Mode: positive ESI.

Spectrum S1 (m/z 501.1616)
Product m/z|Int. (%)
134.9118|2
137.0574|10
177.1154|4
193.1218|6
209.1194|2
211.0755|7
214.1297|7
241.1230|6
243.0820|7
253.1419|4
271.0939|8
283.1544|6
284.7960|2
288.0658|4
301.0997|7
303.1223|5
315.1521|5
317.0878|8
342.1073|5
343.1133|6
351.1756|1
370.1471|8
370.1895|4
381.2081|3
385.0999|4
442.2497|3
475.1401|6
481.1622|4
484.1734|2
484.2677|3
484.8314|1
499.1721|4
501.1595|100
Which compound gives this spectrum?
Best ion formula, uncertain: C20H30NaO13+. A better scan would help confirm this. Eluted at 2.1 min.
Fragment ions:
- 137.0574 C6H10NaO2+
- 193.1218 C12H17O2+
- 211.0755 C14H11O2+
- 241.1230 C16H17O2+
- 243.0820 C18H11O+
- 271.0939 C14H16NaO4+
- 283.1544 C15H23O5+
- 317.0878 C13H17O9+
- 351.1756 C17H28NaO6+
- 385.0999 C13H21O13+
- 475.1401 C18H28NaO13+ (loss of C2H2)
- 501.1595 precursor

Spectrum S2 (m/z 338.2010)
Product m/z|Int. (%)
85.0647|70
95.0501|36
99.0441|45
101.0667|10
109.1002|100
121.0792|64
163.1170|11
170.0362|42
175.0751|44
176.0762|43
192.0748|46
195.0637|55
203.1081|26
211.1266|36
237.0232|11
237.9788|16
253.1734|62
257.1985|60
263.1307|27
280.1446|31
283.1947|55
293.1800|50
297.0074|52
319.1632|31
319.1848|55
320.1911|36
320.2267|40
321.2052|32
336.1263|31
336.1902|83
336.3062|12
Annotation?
Mass differences fit H2O to 320.1911, CH3NO to 293.1800. Fragments with one fitting formula: 95.0501 C6H7O+. Eluted at 3.3 min.

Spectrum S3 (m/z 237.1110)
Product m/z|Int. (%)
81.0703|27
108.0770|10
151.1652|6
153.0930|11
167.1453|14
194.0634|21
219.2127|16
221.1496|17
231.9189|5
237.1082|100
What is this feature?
Best ion formula, uncertain: C11H18NaO4+. A better scan would help confirm this. Eluted at 3.8 min.

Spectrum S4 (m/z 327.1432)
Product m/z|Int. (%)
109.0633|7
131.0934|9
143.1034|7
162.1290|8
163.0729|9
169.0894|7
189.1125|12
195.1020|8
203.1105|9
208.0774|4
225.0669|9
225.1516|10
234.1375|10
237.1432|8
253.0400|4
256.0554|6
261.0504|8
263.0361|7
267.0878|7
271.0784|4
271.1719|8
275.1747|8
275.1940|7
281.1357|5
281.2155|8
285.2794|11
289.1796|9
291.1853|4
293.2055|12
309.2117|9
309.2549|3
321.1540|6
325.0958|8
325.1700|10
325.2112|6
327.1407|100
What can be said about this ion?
Mass differences fit C5H8O4 to 195.1020. Fragments with one fitting formula: 162.1290 C11H16N+. Eluted at 4.6 min.

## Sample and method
Organism: Homo sapiens
Acquired on: maXis
Preparation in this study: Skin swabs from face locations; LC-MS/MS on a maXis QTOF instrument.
Material: facial skin swab
Treatment: Colgate facial cleanser
Time: day 14, 24 hours after use
Study: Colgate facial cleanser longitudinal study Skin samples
